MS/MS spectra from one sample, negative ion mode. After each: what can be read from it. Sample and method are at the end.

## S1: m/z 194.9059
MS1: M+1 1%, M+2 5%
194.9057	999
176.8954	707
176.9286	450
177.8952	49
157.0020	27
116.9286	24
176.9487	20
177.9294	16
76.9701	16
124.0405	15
Reads as inorganic or metal-containing ion. Retention time: 9.1 min. Collision energy 30.

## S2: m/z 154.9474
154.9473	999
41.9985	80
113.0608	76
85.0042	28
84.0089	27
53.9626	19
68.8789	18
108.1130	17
Formula: undetermined. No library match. Retention time: 9.1 min. Collision energy 30.

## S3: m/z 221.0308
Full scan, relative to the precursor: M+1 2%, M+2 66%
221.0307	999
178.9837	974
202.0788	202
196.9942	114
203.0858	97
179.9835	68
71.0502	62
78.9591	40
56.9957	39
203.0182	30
Losses from the precursor: C3H6 to 178.9837. Candidate ion formulas, none certain: C7H9O8- (34% of fragment height). If right, neutral C7H10O8, [M-H]-. If C7H9O8-: main product ions: 178.9837 C4H3O8-, 71.0502 C4H7O-. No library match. Retention time: 9.1 min. Collision energy 30.

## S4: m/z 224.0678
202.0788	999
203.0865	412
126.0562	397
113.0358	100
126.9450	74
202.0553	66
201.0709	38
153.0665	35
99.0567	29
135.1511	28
Low-mass fragments fit 126.0562 C6H8NO2-, 113.0358 C4H5N2O2-. Formula: undetermined. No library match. The spectrum may be mixed. Retention time: 9.1 min. Collision energy 30.

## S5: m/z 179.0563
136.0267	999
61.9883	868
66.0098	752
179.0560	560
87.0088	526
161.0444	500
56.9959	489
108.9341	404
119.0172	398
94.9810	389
Tentative composition C6H11O6-. This scan alone may not settle the call. The spectrum may be mixed. Retention time: 9.1 min. Collision energy 30.

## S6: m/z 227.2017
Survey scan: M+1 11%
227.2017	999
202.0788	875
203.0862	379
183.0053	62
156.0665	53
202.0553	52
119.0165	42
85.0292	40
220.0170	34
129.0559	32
Tentative composition C14H27O2-. Some main peaks are unassigned, so the spectrum may be mixed. Retention time: 9.1 min. Collision energy 30.

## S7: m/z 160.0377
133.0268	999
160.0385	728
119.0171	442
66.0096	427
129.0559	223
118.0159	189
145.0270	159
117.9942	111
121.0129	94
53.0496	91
C5H2N7-; most likely C5H3N7 as [M-H]-. No structure assigned. The spectrum may be mixed. Retention time: 9.1 min. Collision energy 30.
Candidates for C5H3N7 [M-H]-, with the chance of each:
- N#CNc1nc(N)nc(C#N)n1 (in silico): 0.06
- [4-(cyanoamino)-1,3,5-triazin-2-yl]cyanamide, N#CNc1ncnc(NC#N)n1: 0.06
- none of these: 0.88

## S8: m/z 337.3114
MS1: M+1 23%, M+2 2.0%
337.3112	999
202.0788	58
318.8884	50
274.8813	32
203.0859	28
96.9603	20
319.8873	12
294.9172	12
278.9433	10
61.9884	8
The ion is C22H41O2-. Retention time: 9.1 min. Collision energy 30.

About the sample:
Mass spectrometer: Thermo Orbitrap Exploris 120
Preparation in this study: Cells scraped in cold 80% methanol, sonicated, dried under nitrogen, reconstituted; HILIC (BEH Amide) negative-mode Orbitrap Exploris 120, m/z 70-1050, MS2 HCD; pooled QC injected every 10 runs.
Run type: pooled QC
Sample metadata: chromatography: HILIC; ACQUITY UPLC BEH Amide (150 x 2.1 mm, 1.7 μm); material: Tumor cells
Data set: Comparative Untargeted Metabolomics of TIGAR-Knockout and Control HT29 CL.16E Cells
